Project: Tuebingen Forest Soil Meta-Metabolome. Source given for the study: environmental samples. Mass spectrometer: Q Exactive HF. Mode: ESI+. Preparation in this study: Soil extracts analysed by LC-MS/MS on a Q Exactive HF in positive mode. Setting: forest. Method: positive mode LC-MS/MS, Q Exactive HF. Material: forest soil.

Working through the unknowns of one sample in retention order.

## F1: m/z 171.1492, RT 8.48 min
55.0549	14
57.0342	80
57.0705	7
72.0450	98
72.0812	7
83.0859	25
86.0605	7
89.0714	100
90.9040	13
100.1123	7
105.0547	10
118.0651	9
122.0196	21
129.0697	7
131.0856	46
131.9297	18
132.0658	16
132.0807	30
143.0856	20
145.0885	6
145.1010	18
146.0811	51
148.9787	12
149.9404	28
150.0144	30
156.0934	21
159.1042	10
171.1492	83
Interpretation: Likely formula C9H18N2O ([M+H]+, ion C9H19N2O+).

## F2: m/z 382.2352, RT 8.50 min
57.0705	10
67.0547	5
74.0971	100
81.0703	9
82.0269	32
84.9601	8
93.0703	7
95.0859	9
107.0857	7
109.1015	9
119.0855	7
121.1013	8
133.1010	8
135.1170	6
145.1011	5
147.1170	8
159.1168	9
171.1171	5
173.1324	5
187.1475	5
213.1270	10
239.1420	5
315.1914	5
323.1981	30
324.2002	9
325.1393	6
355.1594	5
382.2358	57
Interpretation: Likely formula C22H33NO3 ([M+Na]+, ion C22H33NNaO3+). This scan alone may not settle the call.
Peak assignments: 382.2358 = C22H33NNaO3+ precursor; 323.1981 = C20H28NaO2+ (C2H5NO lost); 239.1420 = C15H20NaO+; 213.1270 = C15H17O+; 187.1475 = C14H19+; 171.1171 = C13H15+; 119.0855 = C9H11+; 109.1015 = C8H13+; 107.0857 = C8H11+; 95.0859 = C7H11+; 93.0703 = C7H9+; 82.0269 = C2H5NNaO+; 81.0703 = C6H9+; 74.0971 = C4H12N+; 67.0547 = C5H7+; 57.0705 = C4H9+
Structure candidates for C22H33NO3 [M+Na]+, most likely first: CC(=O)NC1CCC2(C)C(=CCC3C2CCC2(C)C(C(=O)O)CCC32)C1 (0.26); CC1(C(=O)O)CCCC2(C)C3CC4C#CC3(CCC12)CC4C[N+](C)(C)[O-] (0.07); something else (0.67)

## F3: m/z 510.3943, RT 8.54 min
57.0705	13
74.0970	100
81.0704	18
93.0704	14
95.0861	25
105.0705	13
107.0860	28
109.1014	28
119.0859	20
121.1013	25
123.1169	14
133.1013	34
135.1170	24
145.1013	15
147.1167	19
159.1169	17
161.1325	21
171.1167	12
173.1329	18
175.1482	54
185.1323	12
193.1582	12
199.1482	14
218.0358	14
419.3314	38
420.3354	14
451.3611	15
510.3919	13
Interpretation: Best ion formula, uncertain: C33H52NO3+. Another ion of the same compound would help confirm this.
Peak assignments: 510.3919 = C33H52NO3+ precursor; 419.3314 = C30H43O+ (C3H9NO2 lost); 199.1482 = C15H19+; 193.1582 = C13H21O+; 185.1323 = C14H17+; 175.1482 = C13H19+; 171.1167 = C13H15+; 161.1325 = C12H17+; 119.0859 = C9H11+; 109.1014 = C8H13+; 107.0860 = C8H11+; 105.0705 = C8H9+; 95.0861 = C7H11+; 93.0704 = C7H9+; 81.0704 = C6H9+; 74.0970 = C4H12N+; 57.0705 = C4H9+

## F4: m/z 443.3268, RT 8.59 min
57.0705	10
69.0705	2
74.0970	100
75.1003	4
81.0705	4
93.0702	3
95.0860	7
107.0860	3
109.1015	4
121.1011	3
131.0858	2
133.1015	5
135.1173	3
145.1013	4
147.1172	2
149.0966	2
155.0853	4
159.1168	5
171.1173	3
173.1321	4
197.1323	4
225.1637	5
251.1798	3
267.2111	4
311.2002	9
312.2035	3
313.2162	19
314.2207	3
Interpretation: Candidate ion formulas, none certain: C27H43N2O3+ (score 0.70, explains 79%). If right, neutral C27H42N2O3, [M+H]+. If C27H43N2O3+: main product ions: 313.2162 C21H29O2+, 311.2002 C21H27O2+, 225.1637 C17H21+, 197.1323 C15H17+, 155.0853 C12H11+, 95.0860 C7H11+, 81.0705 C6H9+, 74.0970 C4H12N+, 57.0705 C4H9+.

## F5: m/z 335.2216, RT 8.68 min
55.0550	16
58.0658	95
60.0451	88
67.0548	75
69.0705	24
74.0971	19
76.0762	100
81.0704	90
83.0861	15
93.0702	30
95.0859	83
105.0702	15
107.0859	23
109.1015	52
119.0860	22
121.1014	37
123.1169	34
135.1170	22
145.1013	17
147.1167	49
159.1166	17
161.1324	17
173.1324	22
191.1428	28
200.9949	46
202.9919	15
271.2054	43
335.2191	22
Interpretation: Likely formula C20H30O4 ([M+H]+, ion C20H31O4+).
Peak assignments: 335.2191 = C20H31O4+ precursor; 271.2054 = C19H27O+ (CH2O2 + H2O lost); 191.1428 = C13H19O+; 161.1324 = C12H17+; 119.0860 = C9H11+; 109.1015 = C8H13+; 107.0859 = C8H11+; 105.0702 = C8H9+; 95.0859 = C7H11+; 93.0702 = C7H9+; 83.0861 = C6H11+; 81.0704 = C6H9+; 69.0705 = C5H9+; 67.0548 = C5H7+; 55.0550 = C4H7+

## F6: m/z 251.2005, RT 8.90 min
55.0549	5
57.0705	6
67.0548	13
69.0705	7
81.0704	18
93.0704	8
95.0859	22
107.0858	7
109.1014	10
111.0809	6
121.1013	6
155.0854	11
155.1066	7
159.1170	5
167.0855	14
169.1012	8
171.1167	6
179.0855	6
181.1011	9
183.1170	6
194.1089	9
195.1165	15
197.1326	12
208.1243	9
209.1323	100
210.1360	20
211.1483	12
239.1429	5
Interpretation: Likely formula C16H26O2 ([M+H]+, ion C16H27O2+). Much of the strong signal is not assigned to this ion.

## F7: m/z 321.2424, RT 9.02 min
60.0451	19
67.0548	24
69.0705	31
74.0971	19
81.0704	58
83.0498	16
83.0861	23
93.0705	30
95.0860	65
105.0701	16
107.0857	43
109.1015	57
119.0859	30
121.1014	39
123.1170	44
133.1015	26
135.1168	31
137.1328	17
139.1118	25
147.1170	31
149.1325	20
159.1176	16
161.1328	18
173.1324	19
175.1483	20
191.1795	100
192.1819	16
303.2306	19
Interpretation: Likely formula C20H32O3 ([M+H]+, ion C20H33O3+).
Peak assignments: 191.1795 = C14H23+; 175.1483 = C13H19+; 161.1328 = C12H17+; 149.1325 = C11H17+; 139.1118 = C9H15O+; 137.1328 = C10H17+; 119.0859 = C9H11+; 109.1015 = C8H13+; 107.0857 = C8H11+; 105.0701 = C8H9+; 95.0860 = C7H11+; 93.0705 = C7H9+; 83.0861 = C6H11+; 83.0498 = C5H7O+; 81.0704 = C6H9+; 69.0705 = C5H9+; 67.0548 = C5H7+

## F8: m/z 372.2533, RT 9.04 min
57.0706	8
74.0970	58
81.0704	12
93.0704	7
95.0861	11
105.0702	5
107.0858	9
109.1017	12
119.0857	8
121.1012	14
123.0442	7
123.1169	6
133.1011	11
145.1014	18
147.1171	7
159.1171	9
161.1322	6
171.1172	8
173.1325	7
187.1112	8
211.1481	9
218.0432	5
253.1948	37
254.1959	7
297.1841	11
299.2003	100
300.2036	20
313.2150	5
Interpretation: Best ion formula, uncertain: C23H34NO3+.
Peak assignments: 299.2003 = C20H27O2+ (C3H7NO lost); 253.1948 = C19H25+; 211.1481 = C16H19+; 187.1112 = C13H15O+; 171.1172 = C13H15+; 161.1322 = C12H17+; 123.0442 = C7H7O2+; 119.0857 = C9H11+; 109.1017 = C8H13+; 107.0858 = C8H11+; 105.0702 = C8H9+; 95.0861 = C7H11+; 93.0704 = C7H9+; 81.0704 = C6H9+; 74.0970 = C4H12N+; 57.0706 = C4H9+

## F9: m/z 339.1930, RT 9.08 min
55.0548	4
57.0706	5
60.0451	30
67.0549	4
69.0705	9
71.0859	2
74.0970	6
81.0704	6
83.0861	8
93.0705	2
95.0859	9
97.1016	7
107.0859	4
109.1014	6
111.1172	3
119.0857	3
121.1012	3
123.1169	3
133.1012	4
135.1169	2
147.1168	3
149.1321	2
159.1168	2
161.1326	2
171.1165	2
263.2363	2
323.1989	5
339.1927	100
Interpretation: Likely formula C20H28O3 ([M+Na]+, ion C20H28NaO3+).
Peak assignments: 339.1927 = C20H28NaO3+ precursor; 171.1165 = C13H15+; 161.1326 = C12H17+; 149.1321 = C11H17+; 119.0857 = C9H11+; 111.1172 = C8H15+; 109.1014 = C8H13+; 107.0859 = C8H11+; 97.1016 = C7H13+; 95.0859 = C7H11+; 93.0705 = C7H9+; 83.0861 = C6H11+; 81.0704 = C6H9+; 71.0859 = C5H11+; 69.0705 = C5H9+; 67.0549 = C5H7+; 57.0706 = C4H9+; 55.0548 = C4H7+

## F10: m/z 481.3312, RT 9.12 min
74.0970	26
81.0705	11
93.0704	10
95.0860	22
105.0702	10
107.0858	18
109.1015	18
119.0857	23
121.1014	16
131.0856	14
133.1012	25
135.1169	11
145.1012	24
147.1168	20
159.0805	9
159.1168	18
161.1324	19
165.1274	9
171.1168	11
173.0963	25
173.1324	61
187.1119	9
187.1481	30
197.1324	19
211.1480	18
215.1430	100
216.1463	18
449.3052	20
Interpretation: Best ion formula, uncertain: C31H45O4+.
Peak assignments: 449.3052 = C30H41O3+ (CH4O lost); 215.1430 = C15H19O+; 211.1480 = C16H19+; 197.1324 = C15H17+; 187.1481 = C14H19+; 187.1119 = C13H15O+; 173.0963 = C12H13O+; 171.1168 = C13H15+; 165.1274 = C11H17O+; 161.1324 = C12H17+; 159.0805 = C11H11O+; 119.0857 = C9H11+; 109.1015 = C8H13+; 107.0858 = C8H11+; 105.0702 = C8H9+; 95.0860 = C7H11+; 93.0704 = C7H9+; 81.0705 = C6H9+

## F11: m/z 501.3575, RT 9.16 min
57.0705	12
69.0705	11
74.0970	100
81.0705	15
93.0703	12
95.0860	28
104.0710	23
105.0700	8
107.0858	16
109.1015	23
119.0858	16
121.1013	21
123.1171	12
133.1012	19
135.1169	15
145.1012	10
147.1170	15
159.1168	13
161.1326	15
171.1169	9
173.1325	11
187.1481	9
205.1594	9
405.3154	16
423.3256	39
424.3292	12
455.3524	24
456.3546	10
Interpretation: Likely formula C31H48O5 ([M+H]+, ion C31H49O5+).
Peak assignments: 455.3524 = C30H47O3+ (CH2O2 lost); 423.3256 = C29H43O2+ (C2H6O3 lost); 405.3154 = C29H41O+ (C2H8O4 lost); 205.1594 = C14H21O+; 187.1481 = C14H19+; 171.1169 = C13H15+; 161.1326 = C12H17+; 119.0858 = C9H11+; 109.1015 = C8H13+; 107.0858 = C8H11+; 105.0700 = C8H9+; 95.0860 = C7H11+; 93.0703 = C7H9+; 81.0705 = C6H9+; 69.0705 = C5H9+; 57.0705 = C4H9+

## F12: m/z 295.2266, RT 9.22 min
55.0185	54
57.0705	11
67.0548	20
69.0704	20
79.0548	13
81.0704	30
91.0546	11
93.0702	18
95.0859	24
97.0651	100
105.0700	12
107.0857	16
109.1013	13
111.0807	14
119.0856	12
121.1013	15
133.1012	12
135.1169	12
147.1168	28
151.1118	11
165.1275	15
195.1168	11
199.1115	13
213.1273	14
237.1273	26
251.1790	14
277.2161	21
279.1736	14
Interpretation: Likely formula C18H30O3 ([M+H]+, ion C18H31O3+).
Peak assignments: 277.2161 = C18H29O2+ (H2O lost); 165.1275 = C11H17O+; 151.1118 = C10H15O+; 119.0856 = C9H11+; 111.0807 = C7H11O+; 109.1013 = C8H13+; 107.0857 = C8H11+; 105.0700 = C8H9+; 97.0651 = C6H9O+; 95.0859 = C7H11+; 93.0702 = C7H9+; 91.0546 = C7H7+; 81.0704 = C6H9+; 79.0548 = C6H7+; 69.0704 = C5H9+; 67.0548 = C5H7+; 57.0705 = C4H9+; 55.0185 = C3H3O+

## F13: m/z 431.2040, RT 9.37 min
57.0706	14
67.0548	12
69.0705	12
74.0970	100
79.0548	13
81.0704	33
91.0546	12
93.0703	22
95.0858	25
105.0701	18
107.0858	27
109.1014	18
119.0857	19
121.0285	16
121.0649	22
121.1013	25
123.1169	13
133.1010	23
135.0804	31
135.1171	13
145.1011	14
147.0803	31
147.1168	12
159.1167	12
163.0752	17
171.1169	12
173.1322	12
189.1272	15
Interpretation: Likely formula C22H32O7 ([M+Na]+, ion C22H32NaO7+).
Peak assignments: 189.1272 = C13H17O+; 171.1169 = C13H15+; 163.0752 = C10H11O2+; 147.0803 = C10H11O+; 135.0804 = C9H11O+; 121.0649 = C8H9O+; 121.0285 = C7H5O2+; 119.0857 = C9H11+; 109.1014 = C8H13+; 107.0858 = C8H11+; 105.0701 = C8H9+; 95.0858 = C7H11+; 93.0703 = C7H9+; 91.0546 = C7H7+; 81.0704 = C6H9+; 79.0548 = C6H7+; 69.0705 = C5H9+; 67.0548 = C5H7+; 57.0706 = C4H9+

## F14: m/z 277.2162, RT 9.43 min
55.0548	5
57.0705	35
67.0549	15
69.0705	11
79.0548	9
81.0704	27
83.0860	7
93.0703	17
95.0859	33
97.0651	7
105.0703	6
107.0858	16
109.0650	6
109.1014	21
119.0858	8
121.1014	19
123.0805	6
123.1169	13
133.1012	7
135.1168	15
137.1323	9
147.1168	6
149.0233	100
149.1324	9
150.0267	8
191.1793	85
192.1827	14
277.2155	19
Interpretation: The ion is C18H29O2+.
Peak assignments: 277.2155 = C18H29O2+ precursor; 191.1793 = C14H23+ (C4H6O2 lost); 149.1324 = C11H17+; 137.1323 = C10H17+; 123.0805 = C8H11O+; 119.0858 = C9H11+; 109.1014 = C8H13+; 109.0650 = C7H9O+; 107.0858 = C8H11+; 105.0703 = C8H9+; 97.0651 = C6H9O+; 95.0859 = C7H11+; 93.0703 = C7H9+; 83.0860 = C6H11+; 81.0704 = C6H9+; 79.0548 = C6H7+; 69.0705 = C5H9+; 67.0549 = C5H7+; 57.0705 = C4H9+; 55.0548 = C4H7+

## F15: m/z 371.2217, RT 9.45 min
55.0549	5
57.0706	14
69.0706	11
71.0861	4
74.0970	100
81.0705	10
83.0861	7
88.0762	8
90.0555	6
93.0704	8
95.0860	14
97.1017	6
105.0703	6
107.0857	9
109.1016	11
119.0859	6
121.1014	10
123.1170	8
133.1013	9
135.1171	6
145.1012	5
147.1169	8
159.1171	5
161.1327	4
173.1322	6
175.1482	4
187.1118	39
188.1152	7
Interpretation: Best ion formula, uncertain: C23H31O4+. This scan alone may not settle the call.
Peak assignments: 187.1118 = C13H15O+; 175.1482 = C13H19+; 161.1327 = C12H17+; 119.0859 = C9H11+; 109.1016 = C8H13+; 107.0857 = C8H11+; 105.0703 = C8H9+; 97.1017 = C7H13+; 95.0860 = C7H11+; 93.0704 = C7H9+; 83.0861 = C6H11+; 81.0705 = C6H9+; 71.0861 = C5H11+; 69.0706 = C5H9+; 57.0706 = C4H9+; 55.0549 = C4H7+

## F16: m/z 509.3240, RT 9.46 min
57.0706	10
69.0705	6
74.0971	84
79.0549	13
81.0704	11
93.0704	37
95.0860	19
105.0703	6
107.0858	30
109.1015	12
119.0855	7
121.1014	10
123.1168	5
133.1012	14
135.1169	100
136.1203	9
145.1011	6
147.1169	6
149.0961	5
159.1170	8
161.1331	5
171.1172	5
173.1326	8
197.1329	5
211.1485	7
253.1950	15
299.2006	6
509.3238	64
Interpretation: Likely formula C30H46O5 ([M+Na]+, ion C30H46NaO5+). Another ion of the same compound would help confirm this.
Peak assignments: 509.3238 = C30H46NaO5+ precursor; 299.2006 = C20H27O2+; 253.1950 = C19H25+; 211.1485 = C16H19+; 197.1329 = C15H17+; 171.1172 = C13H15+; 161.1331 = C12H17+; 149.0961 = C10H13O+; 119.0855 = C9H11+; 109.1015 = C8H13+; 107.0858 = C8H11+; 105.0703 = C8H9+; 95.0860 = C7H11+; 93.0704 = C7H9+; 81.0704 = C6H9+; 79.0549 = C6H7+; 69.0705 = C5H9+; 57.0706 = C4H9+

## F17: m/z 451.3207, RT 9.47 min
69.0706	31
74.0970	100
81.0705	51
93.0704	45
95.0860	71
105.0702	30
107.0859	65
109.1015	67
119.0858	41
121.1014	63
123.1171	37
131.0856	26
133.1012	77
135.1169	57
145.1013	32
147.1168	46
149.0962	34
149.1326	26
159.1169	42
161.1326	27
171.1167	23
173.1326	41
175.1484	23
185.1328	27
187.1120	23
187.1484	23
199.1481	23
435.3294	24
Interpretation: The ion is C30H43O3+.
Peak assignments: 199.1481 = C15H19+; 187.1484 = C14H19+; 187.1120 = C13H15O+; 185.1328 = C14H17+; 175.1484 = C13H19+; 171.1167 = C13H15+; 161.1326 = C12H17+; 149.1326 = C11H17+; 149.0962 = C10H13O+; 119.0858 = C9H11+; 109.1015 = C8H13+; 107.0859 = C8H11+; 105.0702 = C8H9+; 95.0860 = C7H11+; 93.0704 = C7H9+; 81.0705 = C6H9+; 69.0706 = C5H9+

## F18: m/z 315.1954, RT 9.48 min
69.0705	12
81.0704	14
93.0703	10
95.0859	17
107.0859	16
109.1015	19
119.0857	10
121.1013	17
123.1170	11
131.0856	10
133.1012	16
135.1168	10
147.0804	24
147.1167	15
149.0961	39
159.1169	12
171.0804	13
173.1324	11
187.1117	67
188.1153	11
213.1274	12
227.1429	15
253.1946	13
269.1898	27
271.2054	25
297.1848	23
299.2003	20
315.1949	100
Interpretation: [M+H]+ of C20H26O3; a weak lead is CC(C)c1ccc2c(c1)C(=O)CC1C(C)(C(=O)O)CCCC21C or something close to it. Class: Prenol lipids.
Peak assignments: 315.1949 = C20H27O3+ precursor; 297.1848 = C20H25O2+ (H2O lost); 271.2054 = C19H27O+ (CO2 lost); 269.1898 = C19H25O+ (CH2O2 lost); 253.1946 = C19H25+ (CH2O3 lost); 227.1429 = C16H19O+ (C4H8O2 lost); 213.1274 = C15H17O+; 187.1117 = C13H15O+; 171.0804 = C12H11O+; 149.0961 = C10H13O+; 147.0804 = C10H11O+; 119.0857 = C9H11+; 109.1015 = C8H13+; 107.0859 = C8H11+; 95.0859 = C7H11+; 93.0703 = C7H9+; 81.0704 = C6H9+; 69.0705 = C5H9+
Structure candidates for C20H26O3 [M+H]+, most likely first: CC(C)c1ccc2c(c1)C(=O)CC1C(C)(C(=O)O)CCCC21C (0.13); CC(C)c1ccc2c(c1)C(=O)CC1C(C)(OC=O)CCCC21C (0.05); C=C(CO)c1ccc2c(c1)CCC1C(C)(C(=O)O)CCCC21C (0.05); something else (0.77)

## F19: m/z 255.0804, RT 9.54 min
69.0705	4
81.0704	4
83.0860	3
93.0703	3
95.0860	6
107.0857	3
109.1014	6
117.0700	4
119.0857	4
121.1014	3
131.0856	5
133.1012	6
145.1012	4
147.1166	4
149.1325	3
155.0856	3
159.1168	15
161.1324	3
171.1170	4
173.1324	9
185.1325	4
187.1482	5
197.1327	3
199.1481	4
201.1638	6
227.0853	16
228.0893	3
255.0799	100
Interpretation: Neutral losses: CO to 227.0853. Small ions: 171.1170 C13H15+, 119.0857 C9H11+, 117.0700 C9H9+, 109.1014 C8H13+, 107.0857 C8H11+, 95.0860 C7H11+, 93.0703 C7H9+, 83.0860 C6H11+, 81.0704 C6H9+.
